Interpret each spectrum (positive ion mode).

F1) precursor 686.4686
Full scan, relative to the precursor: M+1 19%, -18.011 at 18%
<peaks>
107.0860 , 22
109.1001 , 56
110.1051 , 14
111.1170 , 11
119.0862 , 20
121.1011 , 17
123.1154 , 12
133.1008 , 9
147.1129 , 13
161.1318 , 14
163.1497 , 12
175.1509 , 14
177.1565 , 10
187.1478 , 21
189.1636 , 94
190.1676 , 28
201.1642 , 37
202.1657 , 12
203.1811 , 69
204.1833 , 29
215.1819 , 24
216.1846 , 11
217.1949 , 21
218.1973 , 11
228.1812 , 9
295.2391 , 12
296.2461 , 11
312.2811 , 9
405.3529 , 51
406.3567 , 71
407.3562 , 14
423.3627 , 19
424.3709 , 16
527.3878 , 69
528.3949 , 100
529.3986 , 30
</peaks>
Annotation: Ion C44H62NO5+, likely [M+NH4]+ of C44H58O5; structure open. What was isolated is the M+2 isotope of that ion. Retention time: 3.5 min. Energy setting: 20.

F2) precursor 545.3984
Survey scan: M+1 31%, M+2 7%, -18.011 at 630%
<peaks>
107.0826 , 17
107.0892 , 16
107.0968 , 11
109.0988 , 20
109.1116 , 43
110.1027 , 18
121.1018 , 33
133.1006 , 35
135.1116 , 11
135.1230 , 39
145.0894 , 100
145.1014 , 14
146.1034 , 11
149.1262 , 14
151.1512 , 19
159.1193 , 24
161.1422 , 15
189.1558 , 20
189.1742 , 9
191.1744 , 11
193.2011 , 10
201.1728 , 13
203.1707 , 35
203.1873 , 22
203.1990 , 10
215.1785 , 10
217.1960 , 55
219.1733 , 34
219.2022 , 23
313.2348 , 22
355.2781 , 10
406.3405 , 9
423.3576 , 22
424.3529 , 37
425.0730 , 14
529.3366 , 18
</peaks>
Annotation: Fragments with one fitting formula: 145.1014 C11H13+, 121.1018 C9H13+. Retention time: 2.8 min. Energy setting: 20.

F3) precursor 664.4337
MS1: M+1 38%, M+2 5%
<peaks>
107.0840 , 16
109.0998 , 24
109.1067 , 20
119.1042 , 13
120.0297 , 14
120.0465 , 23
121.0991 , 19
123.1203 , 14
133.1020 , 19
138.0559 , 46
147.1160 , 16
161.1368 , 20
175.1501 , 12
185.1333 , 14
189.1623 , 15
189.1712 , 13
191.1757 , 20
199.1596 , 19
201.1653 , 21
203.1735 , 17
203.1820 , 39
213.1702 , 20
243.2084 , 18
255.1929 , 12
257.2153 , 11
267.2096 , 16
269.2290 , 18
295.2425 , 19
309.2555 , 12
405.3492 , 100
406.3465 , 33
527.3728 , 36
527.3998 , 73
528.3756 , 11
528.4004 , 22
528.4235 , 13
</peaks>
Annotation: Fragments with one fitting formula: 138.0559 C7H8NO2+, 133.1020 C10H13+. Retention time: 3.4 min. Energy setting: 20.

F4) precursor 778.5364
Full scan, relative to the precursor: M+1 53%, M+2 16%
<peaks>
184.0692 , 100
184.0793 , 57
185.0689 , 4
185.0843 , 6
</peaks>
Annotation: Ion formula C44H77NO8P+; adduct and structure open. A better scan would help confirm this. Retention time: 3.7 min. Energy setting: 20.

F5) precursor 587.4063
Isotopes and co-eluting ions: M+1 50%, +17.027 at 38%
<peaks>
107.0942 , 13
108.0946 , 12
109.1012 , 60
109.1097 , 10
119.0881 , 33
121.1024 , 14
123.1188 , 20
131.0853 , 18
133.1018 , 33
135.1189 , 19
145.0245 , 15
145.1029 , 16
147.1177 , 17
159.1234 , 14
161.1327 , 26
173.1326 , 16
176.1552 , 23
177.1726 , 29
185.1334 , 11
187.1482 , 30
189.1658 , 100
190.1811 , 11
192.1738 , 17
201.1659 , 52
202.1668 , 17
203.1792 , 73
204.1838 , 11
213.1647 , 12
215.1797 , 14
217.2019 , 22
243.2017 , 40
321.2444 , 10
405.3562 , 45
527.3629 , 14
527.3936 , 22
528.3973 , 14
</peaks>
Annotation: Fragments with one fitting formula: 173.1326 C13H17+, 161.1327 C12H17+, 159.1234 C6H15N4O+, 147.1177 C11H15+, 133.1018 C10H13+, 131.0853 C10H11+, 121.1024 C9H13+, 109.1012 C8H13+. Retention time: 3.0 min. Energy setting: 20.

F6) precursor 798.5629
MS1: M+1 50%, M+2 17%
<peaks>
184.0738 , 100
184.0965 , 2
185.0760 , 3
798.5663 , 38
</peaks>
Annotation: Ion C44H81NO9P+, likely [M+H]+ of C44H80NO9P; structure open. Retention time: 3.4 min. Energy setting: 20.
Peaks:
- 798.5663 = precursor
- 184.0738 = C5H15NO4P+

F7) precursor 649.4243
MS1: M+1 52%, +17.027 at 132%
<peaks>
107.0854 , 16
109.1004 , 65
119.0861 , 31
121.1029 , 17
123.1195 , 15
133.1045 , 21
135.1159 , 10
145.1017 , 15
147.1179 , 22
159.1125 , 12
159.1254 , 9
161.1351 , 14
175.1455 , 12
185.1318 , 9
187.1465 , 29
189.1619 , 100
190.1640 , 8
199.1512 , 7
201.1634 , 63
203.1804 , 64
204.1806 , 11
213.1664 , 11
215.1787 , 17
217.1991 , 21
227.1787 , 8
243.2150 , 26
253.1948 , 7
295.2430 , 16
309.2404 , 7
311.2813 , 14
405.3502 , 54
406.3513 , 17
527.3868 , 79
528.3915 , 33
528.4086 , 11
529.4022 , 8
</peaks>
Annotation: Ion formula C44H57O4+; adduct and structure open. Another ion of the same compound would help confirm this. Retention time: 3.5 min. Energy setting: 20.
Peaks:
- 529.4022 = C37H53O2+
- 527.3868 = C37H51O2+
- 405.3502 = C30H45+
- 309.2404 = C19H33O3+
- 295.2430 = C22H31+
- 253.1948 = C19H25+
- 227.1787 = C17H23+
- 215.1787 = C16H23+
- 203.1804 = C15H23+
- 201.1634 = C15H21+
- 185.1318 = C14H17+
- 147.1179 = C11H15+
- 145.1017 = C11H13+
- 135.1159 = C10H15+
- 119.0861 = C9H11+
- 109.1004 = C8H13+
- 107.0854 = C8H11+

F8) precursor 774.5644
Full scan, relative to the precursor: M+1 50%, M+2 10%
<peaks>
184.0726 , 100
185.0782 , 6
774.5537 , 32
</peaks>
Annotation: Likely the lipid PC 34:2;O (C42H80NO9P, [M+H]+). Retention time: 3.5 min. Energy setting: 20.
Peaks:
- 184.0726 = C5H15NO4P+

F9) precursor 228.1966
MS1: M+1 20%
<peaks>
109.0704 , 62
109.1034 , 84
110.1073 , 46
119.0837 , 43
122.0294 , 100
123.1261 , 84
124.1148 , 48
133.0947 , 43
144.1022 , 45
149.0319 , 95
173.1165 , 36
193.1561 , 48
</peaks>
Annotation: Ion formula probably C13H26NO2+. A better scan would help confirm this. Some main peaks are unassigned, so the spectrum may be mixed. Retention time: 2.9 min. Energy setting: 20.

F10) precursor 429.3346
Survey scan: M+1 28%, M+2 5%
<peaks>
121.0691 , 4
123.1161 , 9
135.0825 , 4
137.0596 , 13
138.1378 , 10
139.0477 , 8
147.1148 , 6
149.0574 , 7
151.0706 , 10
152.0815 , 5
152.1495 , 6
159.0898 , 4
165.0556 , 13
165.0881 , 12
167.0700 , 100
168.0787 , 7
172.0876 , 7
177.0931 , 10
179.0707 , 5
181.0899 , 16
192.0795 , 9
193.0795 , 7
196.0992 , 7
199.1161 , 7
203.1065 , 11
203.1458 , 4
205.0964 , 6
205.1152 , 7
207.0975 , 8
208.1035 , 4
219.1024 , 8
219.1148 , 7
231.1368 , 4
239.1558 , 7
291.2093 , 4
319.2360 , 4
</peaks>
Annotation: Ion formula probably C28H45O3+. The call may need more than this one scan. Retention time: 3.5 min. Energy setting: 20.
Peaks:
- 231.1368 = C15H19O2+
- 219.1024 = C13H15O3+
- 203.1065 = C13H15O2+
- 179.0707 = C10H11O3+
- 167.0700 = C9H11O3+
- 165.0556 = C9H9O3+
- 137.0596 = C8H9O2+
- 123.1161 = C9H15+

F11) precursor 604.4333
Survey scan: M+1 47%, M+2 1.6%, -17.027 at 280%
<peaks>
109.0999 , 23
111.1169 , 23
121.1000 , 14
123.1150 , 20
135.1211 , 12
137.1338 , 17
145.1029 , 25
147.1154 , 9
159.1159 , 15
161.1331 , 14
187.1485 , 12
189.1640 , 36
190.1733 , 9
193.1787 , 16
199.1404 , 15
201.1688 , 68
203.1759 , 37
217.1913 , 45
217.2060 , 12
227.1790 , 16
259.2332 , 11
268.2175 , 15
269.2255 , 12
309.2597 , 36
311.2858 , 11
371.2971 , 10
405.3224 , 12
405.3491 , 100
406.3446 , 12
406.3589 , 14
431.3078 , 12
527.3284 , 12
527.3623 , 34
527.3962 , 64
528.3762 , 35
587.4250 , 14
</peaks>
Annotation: Ion formula C39H58NO4+; adduct and structure open. Another ion of the same compound would help confirm this. Retention time: 3.0 min. Energy setting: 20.

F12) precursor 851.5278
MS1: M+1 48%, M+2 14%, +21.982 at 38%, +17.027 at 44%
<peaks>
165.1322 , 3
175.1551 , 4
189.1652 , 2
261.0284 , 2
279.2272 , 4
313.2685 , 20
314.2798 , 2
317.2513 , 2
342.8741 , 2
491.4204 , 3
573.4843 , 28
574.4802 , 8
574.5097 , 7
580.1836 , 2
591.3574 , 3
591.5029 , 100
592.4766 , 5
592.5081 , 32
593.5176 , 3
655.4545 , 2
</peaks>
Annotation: Likely the lipid PI 34:2;O (C43H79O14P, [M+H]+). Retention time: 3.2 min. Energy setting: 20.
Peaks:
- 573.4843 = C37H65O4+

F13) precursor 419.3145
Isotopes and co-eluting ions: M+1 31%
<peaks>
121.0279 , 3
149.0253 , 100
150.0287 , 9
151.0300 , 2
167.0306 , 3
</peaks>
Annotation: Ion formula C26H43O4+; adduct and structure open. Some main peaks are unassigned, so the spectrum may be mixed. Retention time: 3.6 min. Energy setting: 20.

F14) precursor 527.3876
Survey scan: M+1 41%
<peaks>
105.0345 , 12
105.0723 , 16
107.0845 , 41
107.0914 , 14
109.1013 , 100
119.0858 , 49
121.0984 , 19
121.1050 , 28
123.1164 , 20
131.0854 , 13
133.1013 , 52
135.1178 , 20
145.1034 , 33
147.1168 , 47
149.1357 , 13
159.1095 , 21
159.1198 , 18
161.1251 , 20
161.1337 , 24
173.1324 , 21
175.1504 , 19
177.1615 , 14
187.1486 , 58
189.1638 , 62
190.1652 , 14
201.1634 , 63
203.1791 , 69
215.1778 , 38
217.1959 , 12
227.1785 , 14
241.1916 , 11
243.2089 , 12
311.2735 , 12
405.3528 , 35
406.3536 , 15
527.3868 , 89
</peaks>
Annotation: Fragments with one fitting formula: 173.1324 C13H17+, 161.1337 C12H17+, 147.1168 C11H15+, 135.1178 C10H15+, 133.1013 C10H13+, 131.0854 C10H11+, 123.1164 C9H15+, 119.0858 C9H11+, 109.1013 C8H13+. Retention time: 3.4 min. Energy setting: 20.

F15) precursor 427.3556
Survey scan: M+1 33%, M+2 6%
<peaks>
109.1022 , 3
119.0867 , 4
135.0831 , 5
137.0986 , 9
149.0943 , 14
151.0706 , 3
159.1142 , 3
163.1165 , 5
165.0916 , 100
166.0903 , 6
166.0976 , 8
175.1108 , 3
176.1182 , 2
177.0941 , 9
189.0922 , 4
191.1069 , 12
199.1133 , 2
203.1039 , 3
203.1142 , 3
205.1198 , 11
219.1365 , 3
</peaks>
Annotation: Ion formula C29H47O2+; adduct and structure open. A better scan would help confirm this. Retention time: 3.6 min. Energy setting: 20.
Peaks:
- 191.1069 = C12H15O2+
- 165.0916 = C10H13O2+
Possible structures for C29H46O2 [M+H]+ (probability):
- 0.07 CC(C)=CCCC(C)=CCCC(C)CCCC1(C)CCc2c(C)c(O)c(C)c(C)c2O1
- 0.03 CC(C)=CCCC(C)CCCC(C)=CCCC1(C)CCc2c(C)c(O)c(C)c(C)c2O1 (in silico)
- 0.03 C=CC(C(C)CCC=C(C)CCCC(C)C)C1(C)CCc2c(C)c(O)c(C)c(C)c2O1
- 0.87 other

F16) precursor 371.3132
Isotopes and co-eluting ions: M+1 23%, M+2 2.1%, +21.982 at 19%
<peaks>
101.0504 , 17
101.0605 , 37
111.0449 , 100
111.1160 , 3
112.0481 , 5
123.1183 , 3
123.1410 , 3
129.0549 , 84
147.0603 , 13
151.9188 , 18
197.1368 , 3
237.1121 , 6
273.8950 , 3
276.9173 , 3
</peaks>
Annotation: Tentatively Di(2-ethylhexyl) adipate, CCCCC(CC)COC(=O)CCCCC(=O)OCC(CC)CCCC (C22H42O4, [M+H]+). Class: Fatty Acyls. A better scan would help confirm this. Retention time: 3.3 min. Energy setting: 20.
Peaks:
- 129.0549 = C6H9O3+
- 111.0449 = C6H7O2+
- 101.0605 = C5H9O2+
Possible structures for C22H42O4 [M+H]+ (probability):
- 0.52 Di(2-ethylhexyl) adipate, CCCCC(CC)COC(=O)CCCCC(=O)OCC(CC)CCCC
- 0.09 Dioctyl adipate, CCCCCCCCOC(=O)CCCCC(=O)OCCCCCCCC
- 0.39 other

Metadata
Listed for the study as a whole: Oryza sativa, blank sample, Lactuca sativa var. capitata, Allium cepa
Acquired on: Waters Xevo G2 Q-Tof
This injection: organism: Cucurbita maxima; tissue: seed
Project: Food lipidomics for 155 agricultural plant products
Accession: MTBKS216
